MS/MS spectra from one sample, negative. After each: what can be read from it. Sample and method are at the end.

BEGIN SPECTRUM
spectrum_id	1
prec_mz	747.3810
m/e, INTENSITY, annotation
59.0138, 2, 
61.9883, 7, 
71.0138, 2, 
83.0502, 2, 
101.0246, 1, 
116.9288, 1, 
163.1130, 1, 
209.1182, 100, C12H17O3-
210.1212, 8, 
227.1284, 6, C12H19O4-
235.0824, 3, 
253.0929, 4, C9H17O8-
445.2090, 5, C21H33O10-
END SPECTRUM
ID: Best ion formula, uncertain: C36H59O16-. (p = 0.61). Energy setting: 27.5.

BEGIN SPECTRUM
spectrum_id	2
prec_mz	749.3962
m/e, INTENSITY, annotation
59.0137, 3, 
61.9883, 7, 
71.0139, 2, 
83.0502, 4, 
89.0243, 2, 
101.0245, 2, 
113.0243, 1, 
163.1131, 3, 
165.1280, 2, 
183.1389, 5, C11H19O2-
193.1232, 1, 
209.1182, 100, C12H17O3-
210.1218, 7, 
211.1339, 74, C12H19O3-
212.1373, 5, 
227.1288, 15, C12H19O4-
235.0822, 3, 
253.0928, 7, C9H17O8-
291.1960, 1, 
397.1350, 1, 
429.2141, 1, 
445.2072, 6, 
447.2236, 5, C21H35O10-
621.3279, 1, 
639.3384, 2, 
END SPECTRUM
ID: Best ion formula, uncertain: C36H61O16-. (p = 0.51). Energy setting: 27.5.

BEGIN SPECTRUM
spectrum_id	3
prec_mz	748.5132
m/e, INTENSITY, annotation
59.0138, 24, C2H3O2-
71.0138, 13, C3H3O2-
85.0294, 2, 
89.0246, 22, C3H5O3-
101.0244, 13, C4H5O3-
113.0245, 10, C5H5O3-
119.0353, 11, C4H7O4-
179.0562, 8, C6H11O6-
225.2225, 6, C15H29O-
271.2298, 4, 
322.1129, 2, 
399.3705, 2, 
532.4726, 12, 
533.4785, 3, 
550.4845, 5, C34H64NO4-
616.4152, 2, 
712.5365, 100, C40H74NO9- loss of HCl
713.5393, 25, 
748.5118, 30, C40H75ClNO9- (precursor)
END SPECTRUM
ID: A weak lead: HexCer 34:2;O3, C40H75NO9, [M+Cl]-. (p = 0.54). Energy setting: 27.5.

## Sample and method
Species named by the depositors: Biancaea decapetala
MS platform: Q Exactive
Dataset: Reference metabolome of Biancaea decapetala, several tissues, redundant spectra removed
